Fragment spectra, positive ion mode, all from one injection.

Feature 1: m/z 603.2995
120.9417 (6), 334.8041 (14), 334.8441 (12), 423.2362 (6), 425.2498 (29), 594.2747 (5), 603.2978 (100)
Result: The ion is C27H48NaO13+. A better scan would help confirm this. RT = 271 s

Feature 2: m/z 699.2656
137.0595 (47, C8H9O2+), 161.0594 (13, C10H9O2+), 175.0760 (16, C11H11O2+), 187.0752 (46, C12H11O2+), 199.0749 (25, C13H11O2+), 279.1010 (11, C18H15O3+), 293.1161 (14, C19H17O3+), 309.1118 (100, C19H17O4+), 311.1251 (20), 321.1115 (60, C20H17O4+)
Result: Ion C36H43O14+, likely [M+H]+ of C36H42O14; structure open. RT = 272 s

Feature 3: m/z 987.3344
85.0290 (5, C4H5O2+), 109.0285 (8, C6H5O2+), 127.0390 (11, C6H7O3+), 213.0390 (4), 231.0496 (4), 303.0495 (100, C15H11O7+), 345.0601 (11, C17H13O8+), 411.0708 (4, C21H15O9+), 659.1211 (5), 695.1443 (11, C30H31O19+)
Result: Tentative composition C44H59O25+. Another ion of the same compound would help confirm this. RT = 275 s

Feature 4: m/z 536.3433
60.0451 (10, C2H6NO+), 85.0288 (7, C4H5O2+), 88.0761 (66, C4H10NO+), 276.2345 (2), 299.0605 (4), 330.2638 (7, C18H36NO4+), 338.2690 (5, C20H36NO3+ loss of C6H14O7), 356.2787 (21, C20H38NO4+ loss of C6H12O6), 374.2896 (100, C20H40NO5+ loss of C6H10O5), 536.3441 (51, C26H50NO10+ precursor)
Result: Tentative composition C26H50NO10+. RT = 275 s

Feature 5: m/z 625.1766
71.0497 (14, C4H7O+), 72.0531 (2), 85.0289 (22, C4H5O2+), 86.0323 (4), 129.0546 (7, C6H9O3+), 130.0581 (2), 145.0497 (2), 317.0652 (90, C16H13O7+), 318.0686 (80), 319.0709 (100)
Result: The ion is C28H33O16+. Class: Flavonoids. RT = 276 s

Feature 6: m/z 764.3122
153.0545 (99, C8H9O3+), 167.0702 (8, C9H11O3+), 247.0965 (12, C14H15O4+), 307.0962 (21, C19H15O4+), 325.1068 (75, C19H17O5+), 339.1224 (52, C20H19O5+), 351.1221 (10, C21H19O5+), 357.1328 (100, C20H21O6+), 369.1332 (16, C21H21O6+), 387.1436 (8, C21H23O7+)
Result: Tentatively COc1cc(C(O)C(CO)Oc2c(OC)cc(C3Oc4c(OC)cc(C=CCO)cc4C3COC3OC(CO)C(O)C(O)C3O)cc2OC)ccc1O or a related isomer (C37H46O16, [M+NH4]+). RT = 284 s.
Possible structures for C37H46O16 [M+NH4]+ (probability): COc1cc(C(O)C(CO)Oc2c(OC)cc(C3Oc4c(OC)cc(C=CCO)cc4C3COC3OC(CO)C(O)C(O)C3O)cc2OC)ccc1O (13%); COc1cc(C(O)C(CO)Oc2c(OC)cc(C3Oc4c(OC)cc(C=CCO)cc4C3CO)cc2OC)ccc1OC1OC(CO)C(O)C(O)C1O (in silico) (3%); something else (84%)

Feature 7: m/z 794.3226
153.0544 (92, C8H9O3+), 177.0536 (11, C10H9O3+), 209.0806 (60, C11H13O4+), 247.0965 (11, C14H15O4+), 307.0971 (22, C19H15O4+), 325.1068 (50, C19H17O5+), 339.1223 (76, C20H19O5+), 341.1383 (14, C20H21O5+), 357.1325 (100, C20H21O6+), 369.1336 (15, C21H21O6+)
Result: Tentatively COc1cc(C(O)C(CO)Oc2c(OC)cc(C3OC(c4cc(OC)c(O)c(OC)c4)C4COCC34)cc2OC)ccc1OC1OC(CO)C(O)C(O)C1O or a related isomer (C38H48O17, [M+NH4]+). Class: Lignan glycosides. RT = 284 s

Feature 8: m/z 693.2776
166.0860 (3), 204.0655 (12, C11H10NO3+), 259.1077 (6, C14H15N2O3+), 301.1180 (48, C16H17N2O4+), 319.1284 (100, C16H19N2O5+), 325.1194 (5, C18H17N2O4+), 337.1392 (17, C16H21N2O6+), 357.1445 (2), 647.2733 (1), 675.2673 (4)
Result: Ion C35H41N4O11+, likely [M+H]+ of C35H40N4O11; structure open. Class: Tetrapyrroles and derivatives. RT = 284 s.
Possible structures for C35H40N4O11 [M+H]+ (probability): COC(=O)C1C(=O)c2c([nH]c(Cc3[nH]c(C=O)c(C)c3CCO)c2C)C1c1[nH]c(C=C2NC(=O)C(C(O)CO)=C2CO)c(C)c1CCC(=O)O (in silico) (11%); something else (89%)

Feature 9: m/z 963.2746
85.0289 (6, C4H5O2+), 109.0286 (9, C6H5O2+), 127.0389 (12, C6H7O3+), 303.0494 (100, C15H11O7+), 334.8228 (5), 345.0599 (13, C17H13O8+), 411.0721 (5, C21H15O9+), 641.1141 (6, C30H25O16+), 659.1270 (6), 695.1445 (8, C30H31O19+)
Result: Ion C44H51O24+, likely [M+H]+ of C44H50O24; structure open. Class: Flavonoids. RT = 285 s

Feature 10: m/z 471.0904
71.0450 (4), 169.0470 (17, C6H10NaO4+), 182.1803 (5), 213.2276 (4), 325.0317 (100, C15H10NaO7+ loss of C6H10O4), 334.8358 (10), 334.8783 (11), 471.0896 (40, C21H20NaO11+ precursor)
Result: Tentatively quercitrin, CC1OC(Oc2c(-c3ccc(O)c(O)c3)oc3cc(O)cc(O)c3c2=O)C(O)C(O)C1O or a related isomer (C21H20O11, [M+Na]+). Class: Flavonoids. RT = 290 s.
Possible structures for C21H20O11 [M+Na]+ (probability): quercitrin, CC1OC(Oc2c(-c3ccc(O)c(O)c3)oc3cc(O)cc(O)c3c2=O)C(O)C(O)C1O (63%); quercetin 3-O-rhamnofuranoside, CC(O)C1OC(Oc2c(-c3ccc(O)c(O)c3)oc3cc(O)cc(O)c3c2=O)C(O)C1O (15%); something else (22%)

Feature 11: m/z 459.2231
95.0860 (4, C7H11+), 119.0856 (19, C9H11+), 127.0388 (4, C6H7O3+), 133.1011 (21, C10H13+), 135.1167 (5, C10H15+), 175.1480 (100, C13H19+), 193.1586 (10, C13H21O+), 211.1691 (4, C13H23O2+), 334.8540 (6), 459.2205 (6, C22H35O10+ precursor)
Result: Ion C22H35O10+, likely [M+H]+ of C22H34O10; structure open. RT = 291 s

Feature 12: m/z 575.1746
249.0515 (5, C14H10NaO3+), 321.0573 (6, C13H14NaO8+), 331.0993 (24, C12H20NaO9+), 334.8512 (8), 334.8883 (4), 349.1084 (7), 423.0296 (3), 429.1206 (4), 467.1163 (16), 575.1725 (100, C26H32NaO13+ precursor)
Result: Tentative composition C26H32NaO13+. A better scan would help confirm this. RT = 292 s

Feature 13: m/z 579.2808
85.0289 (11, C4H5O2+), 105.0185 (8, C3H5O4+), 109.0287 (6, C6H5O2+), 127.0389 (12, C6H7O3+), 159.0290 (6, C6H7O5+), 159.1165 (6, C12H15+), 277.1949 (13, C21H25+), 295.2049 (20, C21H27O+), 313.2157 (100, C21H29O2+), 331.2255 (10, C21H31O3+)
Result: Ion C30H43O11+, likely [M+H]+ of C30H42O11; structure open. Class: Steroids and steroid derivatives. RT = 294 s

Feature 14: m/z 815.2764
153.0544 (65, C8H9O3+), 167.0699 (17, C9H11O3+), 187.0750 (7, C12H11O2+), 229.0858 (11, C14H13O3+), 251.1069 (7, C17H15O2+), 307.0963 (47, C19H15O4+), 334.8565 (7), 334.8951 (7), 339.1223 (100, C20H19O5+), 351.1232 (31, C21H19O5+)
Result: Tentative composition C38H48NaO18+. A better scan would help confirm this. RT = 295 s

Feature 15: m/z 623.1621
85.0287 (5, C4H5O2+), 97.0288 (4), 103.0392 (9, C4H7O3+), 127.0391 (18, C6H7O3+), 131.0490 (4, C9H7O+), 145.0495 (11, C6H9O4+), 163.0752 (5, C10H11O2+), 317.0651 (100, C16H13O7+), 334.8619 (8), 492.2440 (3)
Result: Tentatively COc1cc(-c2oc3cc(O)cc(O)c3c(=O)c2OC2OC(COC(=O)CC(C)(O)CC(=O)O)C(O)C(O)C2O)ccc1O or a related isomer (C28H30O16, [M+H]+). RT = 297 s.
Possible structures for C28H30O16 [M+H]+ (probability): COc1cc(-c2oc3cc(O)cc(O)c3c(=O)c2OC2OC(COC(=O)CC(C)(O)CC(=O)O)C(O)C(O)C2O)ccc1O (19%); something else (81%)

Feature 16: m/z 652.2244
109.0287 (5, C6H5O2+), 131.0491 (39, C9H7O+), 133.0647 (9, C9H9O+), 147.0439 (69, C9H7O2+), 161.0596 (100, C10H9O2+), 163.0750 (40, C10H11O2+), 177.0541 (13, C10H9O3+), 193.0859 (93, C11H13O3+), 334.7995 (12), 334.8411 (8)
Result: Tentative composition C30H38NO15+. Another ion of the same compound would help confirm this. RT = 298 s

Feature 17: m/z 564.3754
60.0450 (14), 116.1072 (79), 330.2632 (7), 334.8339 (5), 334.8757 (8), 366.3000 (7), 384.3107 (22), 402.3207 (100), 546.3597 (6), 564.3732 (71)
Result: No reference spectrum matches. Formula candidates: C28H54NO10+ (79% of fragment height). Losses from the precursor: C6H10O5 to 402.3207, C6H12O6 to 384.3107. Low-mass fragments fit 116.1072 C6H14NO+, 60.0450 C2H6NO+. RT = 299 s

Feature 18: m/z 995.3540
175.0368 (14, C8H8NaO3+), 334.8559 (10), 334.8982 (5, C2NaO18+), 365.1223 (4), 453.1501 (4), 654.1289 (4, C24H30O21+•), 746.1275 (5, C31H31NaO20+•), 798.2687 (4), 833.2955 (8, C42H50NaO16+ loss of C6H10O5), 995.3489 (100, C48H60NaO21+ precursor)
Result: Ion C48H60NaO21+, likely [M+Na]+ of C48H60O21; structure open. Class: Lignan glycosides. A better scan would help confirm this. RT = 305 s.
Possible structures for C48H60O21 [M+Na]+ (probability): COc1cc(C(O)C(CO)Oc2c(OC)cc(C3OCC4C(c5cc(OC)c(OC(CO)C(O)c6ccc(OC7OC(CO)C(O)C(O)C7O)c(OC)c6)c(OC)c5)OCC34)cc2OC)ccc1O (in silico) (6%); COc1cc(C(O)C(CO)Oc2c(OC)cc(C3CC4OC(c5cc(OC)c(OC(CO)C(O)c6ccc(OC7OC(CO)C(O)C(O)C7O)c(OC)c6)c(OC)c5)CC4O3)cc2OC)ccc1O (in silico) (5%); something else (89%)

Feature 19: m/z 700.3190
256.0310 (4), 260.9363 (4), 277.1945 (33, C21H25+), 295.2044 (20, C21H27O+), 313.2155 (5, C21H29O2+), 334.8663 (12), 381.2054 (7, C24H29O4+), 399.2162 (100, C24H31O5+), 423.0788 (5), 550.1078 (5)
Result: Tentative composition C33H50NO15+. Another ion of the same compound would help confirm this. RT = 312 s

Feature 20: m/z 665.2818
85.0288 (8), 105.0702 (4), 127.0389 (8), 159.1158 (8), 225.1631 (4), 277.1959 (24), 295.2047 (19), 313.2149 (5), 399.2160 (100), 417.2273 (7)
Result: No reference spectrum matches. Formula candidates: C33H45O14+ (90% of fragment height). The first would be C33H44O14 as [M+H]+. Assuming C33H45O14+: fragment formulas: 417.2273 C24H33O6+, 399.2160 C24H31O5+, 313.2149 C21H29O2+, 295.2047 C21H27O+, 277.1959 C21H25+, 225.1631 C17H21+, 159.1158 C12H15+, 127.0389 C6H7O3+, 105.0702 C8H9+, 85.0288 C4H5O2+. RT = 313 s

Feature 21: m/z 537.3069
71.0498 (55, C4H7O+), 85.0288 (100, C4H5O2+), 129.0546 (51, C6H9O3+), 153.0544 (23, C8H9O3+), 201.1635 (17, C15H21+), 325.2154 (49, C22H29O2+), 337.2158 (57), 343.2262 (22, C22H31O3+ loss of C7H14O6), 355.2262 (58, C23H31O3+ loss of C6H14O6), 373.2367 (34, C23H33O4+ loss of C6H12O5)
Result: Ion C29H45O9+, likely [M+H]+ of C29H44O9; structure open. Class: Steroids and steroid derivatives. RT = 313 s.
Possible structures for C29H44O9 [M+H]+ (probability): Rhodexin A, CC1OC(OC2CCC3(C)C(CCC4C3C(O)CC3(C)C(C5=CC(=O)OC5)CCC43O)C2)C(O)C(O)C1O (10%); something else (90%)

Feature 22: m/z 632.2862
179.0486 (19), 233.0593 (11), 289.1799 (11, C18H25O3+), 321.1526 (12), 346.1823 (9), 357.1485 (20), 364.1925 (30, C20H30NO3S+), 382.2045 (11, C20H32NO4S+), 467.2209 (32), 485.2316 (100, C23H37N2O7S+ loss of C5H9NO4)
Result: Tentative composition C28H46N3O11S+. RT = 321 s

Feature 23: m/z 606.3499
60.0452 (17), 88.0761 (100), 127.0388 (11, C6H7O3+), 296.2582 (11, C18H34NO2+), 314.2679 (7, C18H36NO3+), 322.2742 (10, C20H36NO2+), 334.9397 (11), 340.2834 (32, C20H38NO3+), 358.2947 (78, C20H40NO4+), 606.3494 (76, C29H52NO12+ precursor)
Result: Tentative composition C29H52NO12+. A better scan would help confirm this. RT = 322 s

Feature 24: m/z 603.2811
85.0288 (7, C4H5O2+), 105.0185 (9, C3H5O4+), 105.0703 (14, C8H9+), 109.0286 (7, C6H5O2+), 127.0391 (13, C6H7O3+), 159.1167 (8, C12H15+), 295.1708 (9), 334.9195 (16), 337.2153 (100, C23H29O2+), 355.2266 (34, C23H31O3+)
Result: Tentative composition C32H43O11+. RT = 332 s

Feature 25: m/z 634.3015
179.0484 (15), 291.1951 (10, C18H27O3+), 323.1662 (16), 334.9885 (10), 357.1454 (21), 366.2095 (32, C20H32NO3S+), 367.1932 (13, C20H31O4S+), 384.2199 (10, C20H34NO4S+), 469.2343 (24), 487.2470 (100, C23H39N2O7S+ loss of C5H9NO4)
Result: Ion C28H48N3O11S+, likely [M+H]+ of C28H47N3O11S; structure open. Class: Carboxylic acids and derivatives. RT = 334 s

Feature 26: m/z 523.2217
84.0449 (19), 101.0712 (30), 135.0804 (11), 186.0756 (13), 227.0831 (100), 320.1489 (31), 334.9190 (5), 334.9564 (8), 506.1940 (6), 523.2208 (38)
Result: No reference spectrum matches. Formula candidates: C24H35N4O7S+ (69% of fragment height); C18H36N4NaO12+ (69% of fragment height). Assuming C24H35N4O7S+: main product ions: 506.1940 C24H32N3O7S+, 320.1489 C17H22NO5+, 186.0756 C8H12NO4+, 135.0804 C9H11O+, 101.0712 C4H9N2O+, 84.0449 C4H6NO+. RT = 341 s

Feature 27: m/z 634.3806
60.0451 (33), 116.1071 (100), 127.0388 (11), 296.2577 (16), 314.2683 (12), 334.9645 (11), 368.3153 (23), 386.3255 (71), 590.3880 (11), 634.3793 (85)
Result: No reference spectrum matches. Formula: undetermined. Low-mass fragments fit 116.1071 C6H14NO+, 60.0451 C2H6NO+. RT = 342 s

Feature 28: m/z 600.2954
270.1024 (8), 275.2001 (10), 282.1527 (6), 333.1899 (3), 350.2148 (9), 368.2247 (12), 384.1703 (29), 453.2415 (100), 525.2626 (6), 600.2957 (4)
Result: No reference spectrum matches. Formula candidates: C28H46N3O9S+ (94% of fragment height). RT = 363 s

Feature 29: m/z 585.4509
81.0703 (13, C6H9+), 95.0858 (15, C7H11+), 109.1014 (14, C8H13+), 121.1012 (14, C9H13+), 133.1011 (12, C10H13+), 135.1168 (13, C10H15+), 307.2260 (13, C19H31O3+), 335.2576 (10, C21H35O3+), 567.4391 (14, C37H59O4+ loss of H2O), 585.4501 (100, C37H61O5+ precursor)
Result: Tentative composition C37H61O5+. RT = 414 s

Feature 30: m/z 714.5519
233.2257 (5, C17H29+), 245.2263 (4), 250.2527 (7, C17H32N+), 262.2527 (100, C18H32N+), 272.2582 (6, C16H34NO2+), 280.2628 (8, C18H34NO+), 516.4769 (22, C34H62NO2+ loss of C6H14O7), 518.4909 (5, C34H64NO2+ loss of C6H12O7), 534.4871 (14, C34H64NO3+ loss of C6H12O6), 573.4870 (10, C37H65O4+ loss of C3H11NO5)
Result: A weak lead: HexCer 34:2;O3, C40H75NO9, [M+H]+. RT = 431 s

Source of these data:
Source: Euonymus atropurpureus
MS platform: Orbitrap Fusion
Setting: botanical garden, adult live plants
Material: stem
Dataset: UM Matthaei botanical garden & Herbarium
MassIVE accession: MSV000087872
